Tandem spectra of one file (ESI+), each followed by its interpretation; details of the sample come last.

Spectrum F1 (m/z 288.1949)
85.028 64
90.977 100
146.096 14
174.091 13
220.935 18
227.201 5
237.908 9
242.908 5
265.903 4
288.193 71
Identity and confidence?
Small ions: 146.096 C10H12N+, 85.028 C4H5O2+. RT 232 s.

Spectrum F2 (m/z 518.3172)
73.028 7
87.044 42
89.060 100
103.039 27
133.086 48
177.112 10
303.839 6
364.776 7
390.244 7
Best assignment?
C22H48NO12+; most likely C22H44O12 as [M+NH4]+. No structure assigned. Estimated probability 0.83. RT 217 s.
Peaks: 73.028 C3H5O2+; 87.044 C4H7O2+; 89.060 C4H9O2+; 103.039 C4H7O3+; 133.086 C6H13O3+; 177.112 C8H17O4+
Possible structures (probability): 0.23 COC(=O)CCOCCOCCOCCOCCOCCOCCOCCOCCOCCO as [M+NH4]+; 0.22 NOCCOCCOCCOCCOCCOCCOCCOCCOCCOCCOCCO as [M+H]+; 0.55 none of these

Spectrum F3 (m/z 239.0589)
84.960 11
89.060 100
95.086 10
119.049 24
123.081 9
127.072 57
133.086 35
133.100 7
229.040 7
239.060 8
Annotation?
Best ion formula, uncertain: C13H13NaOP+. Another ion of the same compound would help confirm this. Much of the strong signal is not assigned to this ion. RT 220 s.

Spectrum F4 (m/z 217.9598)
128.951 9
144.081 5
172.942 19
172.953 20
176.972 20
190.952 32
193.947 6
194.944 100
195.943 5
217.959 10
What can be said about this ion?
Reads as inorganic or metal-containing ion. Estimated probability 0.80. RT 151 s.

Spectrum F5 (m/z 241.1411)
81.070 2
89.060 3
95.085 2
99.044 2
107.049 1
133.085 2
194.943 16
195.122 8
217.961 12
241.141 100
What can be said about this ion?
Small ions: 89.060 C4H9O2+. RT 132 s.

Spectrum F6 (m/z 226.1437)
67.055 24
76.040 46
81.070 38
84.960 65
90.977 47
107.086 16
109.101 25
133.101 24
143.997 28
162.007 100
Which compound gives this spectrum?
Composition C12H20NO3+; not identified further. Much of the strong signal is not assigned to this ion. RT 262 s.

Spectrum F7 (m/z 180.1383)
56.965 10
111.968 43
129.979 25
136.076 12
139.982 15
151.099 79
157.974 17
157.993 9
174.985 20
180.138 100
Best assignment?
Composition C11H18NO+; not identified further. RT 133 s.

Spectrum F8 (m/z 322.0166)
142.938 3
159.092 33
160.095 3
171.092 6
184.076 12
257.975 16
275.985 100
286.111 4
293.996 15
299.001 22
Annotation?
Reads as inorganic or metal-containing ion. Estimated probability 0.80. RT 40 s.

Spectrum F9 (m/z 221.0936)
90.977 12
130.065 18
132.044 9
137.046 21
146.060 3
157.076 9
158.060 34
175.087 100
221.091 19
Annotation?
Small ions: 157.076 C10H9N2+, 130.065 C9H8N+. RT 58 s.

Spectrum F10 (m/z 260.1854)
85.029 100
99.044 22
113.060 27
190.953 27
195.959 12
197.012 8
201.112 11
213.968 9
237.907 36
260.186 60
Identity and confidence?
Best ion formula, uncertain: C13H26NO4+. Estimated probability 0.76. RT 165 s.
Peaks: 85.029 C4H5O2+; 99.044 C5H7O2+; 113.060 C6H9O2+; 201.112 C10H17O4+ (loss of C3H9N); 260.186 C13H26NO4+ (precursor)

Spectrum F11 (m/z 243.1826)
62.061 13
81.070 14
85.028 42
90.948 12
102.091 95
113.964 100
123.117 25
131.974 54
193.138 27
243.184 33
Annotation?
Small ions: 123.117 C9H15+, 102.091 C5H12NO+, 81.070 C6H9+, 62.061 C2H8NO+. RT 74 s.

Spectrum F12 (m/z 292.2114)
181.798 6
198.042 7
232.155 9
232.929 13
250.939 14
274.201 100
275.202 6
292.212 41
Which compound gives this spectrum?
Best ion formula, uncertain: C14H30NO5+. Estimated probability 0.72. RT 115 s.
Peaks: 232.155 C11H22NO4+ (loss of C3H8O); 274.201 C14H28NO4+ (loss of H2O); 292.212 C14H30NO5+ (precursor)

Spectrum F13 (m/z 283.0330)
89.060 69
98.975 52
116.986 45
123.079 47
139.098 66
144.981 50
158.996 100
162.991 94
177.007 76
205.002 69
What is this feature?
Small ions: 89.060 C4H9O2+. RT 36 s.

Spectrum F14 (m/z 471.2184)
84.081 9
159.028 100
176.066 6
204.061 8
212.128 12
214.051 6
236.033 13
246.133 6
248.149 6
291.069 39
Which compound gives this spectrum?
Composition C18H35N2O12+; not identified further. This scan alone may not settle the call. RT 21 s.

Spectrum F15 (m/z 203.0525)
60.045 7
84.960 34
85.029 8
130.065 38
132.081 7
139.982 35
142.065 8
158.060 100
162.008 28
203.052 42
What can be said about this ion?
Best ion formula, uncertain: C6H12NaO6+. Possibly formed in the source. Much of the strong signal is not assigned to this ion. RT 146 s.

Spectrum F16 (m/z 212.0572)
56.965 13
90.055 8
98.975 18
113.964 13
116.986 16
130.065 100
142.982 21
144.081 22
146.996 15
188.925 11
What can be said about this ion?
Small ions: 130.065 C9H8N+, 90.055 C3H8NO2+. RT 48 s.

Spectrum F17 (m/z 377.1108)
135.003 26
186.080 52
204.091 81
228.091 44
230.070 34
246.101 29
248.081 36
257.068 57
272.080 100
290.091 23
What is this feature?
Tentative formulas, best first: C14H22N2O8P+ 0.41. RT 28 s.

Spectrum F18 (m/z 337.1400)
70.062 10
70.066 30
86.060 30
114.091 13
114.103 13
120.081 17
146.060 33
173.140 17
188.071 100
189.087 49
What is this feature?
Small ions: 173.140 C7H17N4O+, 120.081 C8H10N+, 114.103 C5H12N3+, 114.091 C6H12NO+, 86.060 C4H8NO+, 70.066 C4H8N+. RT 38 s.

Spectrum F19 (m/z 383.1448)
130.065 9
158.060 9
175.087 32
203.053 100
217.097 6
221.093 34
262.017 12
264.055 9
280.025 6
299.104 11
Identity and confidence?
Precursor loses C6H10O5 to 221.093. Small ions: 130.065 C9H8N+. RT 48 s.

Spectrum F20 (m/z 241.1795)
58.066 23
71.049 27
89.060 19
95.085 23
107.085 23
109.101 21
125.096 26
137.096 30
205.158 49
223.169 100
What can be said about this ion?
C14H25O3+; most likely C14H24O3 as [M+H]+. No structure assigned. Estimated probability 0.72. RT 229 s.
Peaks: 71.049 C4H7O+; 95.085 C7H11+; 107.085 C8H11+; 109.101 C8H13+; 125.096 C8H13O+; 137.096 C9H13O+; 205.158 C14H21O+ (loss of 2 H2O); 223.169 C14H23O2+ (loss of H2O)

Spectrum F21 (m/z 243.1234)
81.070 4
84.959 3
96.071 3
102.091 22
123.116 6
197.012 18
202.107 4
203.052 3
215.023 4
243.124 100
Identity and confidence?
Precursor loses C6H10O5 to 81.070. Small ions: 123.116 C9H15+, 102.091 C5H12NO+, 81.070 C6H9+. RT 161 s.

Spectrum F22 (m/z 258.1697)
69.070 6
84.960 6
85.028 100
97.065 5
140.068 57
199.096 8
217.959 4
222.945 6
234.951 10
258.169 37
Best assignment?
Composition C13H24NO4+; not identified further. This scan alone may not settle the call. Estimated probability 0.95. RT 134 s.
Peaks: 69.070 C5H9+; 85.028 C4H5O2+; 97.065 C6H9O+; 199.096 C10H15O4+ (loss of C3H9N); 258.169 C13H24NO4+ (precursor)

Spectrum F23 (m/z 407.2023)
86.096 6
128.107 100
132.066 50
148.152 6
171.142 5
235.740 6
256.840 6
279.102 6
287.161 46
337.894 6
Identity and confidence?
Tentative formulas, best first: C17H31N2O9+ 0.59. Assuming C17H31N2O9+: assigned ions: 287.161 C13H23N2O5+, 132.066 C5H10NO3+, 128.107 C7H14NO+, 86.096 C5H12N+. RT 37 s.

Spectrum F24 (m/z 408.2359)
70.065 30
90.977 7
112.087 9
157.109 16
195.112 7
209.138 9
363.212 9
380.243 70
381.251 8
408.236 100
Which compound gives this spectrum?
Composition C18H30N7O4+; not identified further. This scan alone may not settle the call. RT 130 s.

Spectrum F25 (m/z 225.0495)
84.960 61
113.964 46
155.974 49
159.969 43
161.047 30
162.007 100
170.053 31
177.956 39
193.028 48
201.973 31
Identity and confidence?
No confident match or formula. RT 218 s.

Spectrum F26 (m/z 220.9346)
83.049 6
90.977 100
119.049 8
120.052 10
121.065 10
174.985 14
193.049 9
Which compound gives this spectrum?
No annotation. RT 249 s.

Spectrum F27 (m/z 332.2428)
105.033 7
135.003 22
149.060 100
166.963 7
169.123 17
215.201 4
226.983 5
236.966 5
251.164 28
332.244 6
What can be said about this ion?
Composition C17H34NO5+; not identified further. This scan alone may not settle the call. Estimated probability 0.98. RT 193 s.
Peaks: 105.033 C7H5O+; 149.060 C9H9O2+; 169.123 C10H17O2+; 215.201 C13H27O2+; 251.164 C15H23O3+ (loss of C2H11NO2); 332.244 C17H34NO5+ (precursor)

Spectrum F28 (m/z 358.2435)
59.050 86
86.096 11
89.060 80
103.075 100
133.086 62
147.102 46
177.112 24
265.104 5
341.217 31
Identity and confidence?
Likely COCCOCCOCCOCCOCCOCCOCCO (C15H32O8, [M+NH4]+). Class: Organooxygen compounds. Estimated probability 0.79. RT 162 s.
Peaks: 59.050 C3H7O+; 89.060 C4H9O2+; 103.075 C5H11O2+ (*CCOCCOC); 133.086 C6H13O3+; 147.102 C7H15O3+ (*CCOCCOCCOC); 177.112 C8H17O4+; 341.217 C15H33O8+ (loss of NH3)
Possible structures for C15H32O8 [M+NH4]+ (probability): 0.79 COCCOCCOCCOCCOCCOCCOCCO; 0.21 none of these

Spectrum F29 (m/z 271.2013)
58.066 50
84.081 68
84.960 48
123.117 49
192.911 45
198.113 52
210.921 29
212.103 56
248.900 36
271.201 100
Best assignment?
Small ions: 123.117 C9H15+, 84.081 C5H10N+, 58.066 C3H8N+. RT 43 s.

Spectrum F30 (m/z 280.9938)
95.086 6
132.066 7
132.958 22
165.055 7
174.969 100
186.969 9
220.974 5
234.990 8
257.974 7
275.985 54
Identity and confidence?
Reads as inorganic or metal-containing ion. Estimated probability 0.65. RT 45 s.

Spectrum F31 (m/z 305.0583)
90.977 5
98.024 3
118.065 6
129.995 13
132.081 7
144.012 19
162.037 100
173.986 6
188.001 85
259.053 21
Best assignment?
Precursor loses CH2O2 to 259.053. Tentative formulas, best first: C14H13N2O4S+ 0.68. If right, neutral C14H12N2O4S, [M+H]+. Assuming C14H13N2O4S+: assigned ions: 259.053 C13H11N2O2S+, 188.001 C6H6NO4S+, 173.986 C5H4NO4S+, 162.037 C9H8NS+, 144.012 C5H6NO2S+, 132.081 C9H10N+, 129.995 C4H4NO2S+, 118.065 C8H8N+. RT 248 s.

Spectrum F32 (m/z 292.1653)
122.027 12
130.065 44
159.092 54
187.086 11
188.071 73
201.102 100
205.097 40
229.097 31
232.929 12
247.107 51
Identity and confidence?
C15H22N3O3+; most likely C15H18N2O3 as [M+NH4]+. No structure assigned. Class: Carboxylic acids and derivatives. Estimated probability 0.85. RT 176 s.
Peaks: 130.065 C9H8N+; 159.092 C10H11N2+; 187.086 C11H11N2O+; 188.071 C11H10NO2+; 201.102 C12H13N2O+ (loss of C3H9NO2); 205.097 C11H13N2O2+ (loss of C4H9NO); 229.097 C13H13N2O2+ (loss of C2H9NO); 247.107 C13H15N2O3+ (loss of C2H7N)
Possible structures for C15H18N2O3 [M+NH4]+ (probability): 0.13 3-(1H-indol-3-yl)-2-(2-methylpropanamido)propanoic acid, CC(C)C(=O)NC(Cc1c[nH]c2ccccc12)C(=O)O; 0.07 ethyl (2S)-2-acetamido-3-(1H-indol-3-yl)propanoate, CCOC(=O)C(Cc1c[nH]c2ccccc12)NC(C)=O; 0.06 C4:0 N-Acyl Tryptophan, CCCC(=O)NC(Cc1c[nH]c2ccccc12)C(=O)O (in silico); 0.74 none of these

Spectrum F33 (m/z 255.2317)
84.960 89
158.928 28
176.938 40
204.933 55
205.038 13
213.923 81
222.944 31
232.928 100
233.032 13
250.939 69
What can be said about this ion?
Best ion formula, uncertain: C16H31O2+. This spectrum alone may not be enough to confirm it. Much of the strong signal is not assigned to this ion. RT 72 s.

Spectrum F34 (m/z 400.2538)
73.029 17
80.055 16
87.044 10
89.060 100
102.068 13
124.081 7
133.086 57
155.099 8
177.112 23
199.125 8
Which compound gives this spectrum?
Small ions: 133.086 C6H13O3+, 89.060 C4H9O2+, 87.044 C4H7O2+, 73.029 C3H5O2+. Tentative formulas, best first: C17H38NO9+ 0.28. RT 199 s.
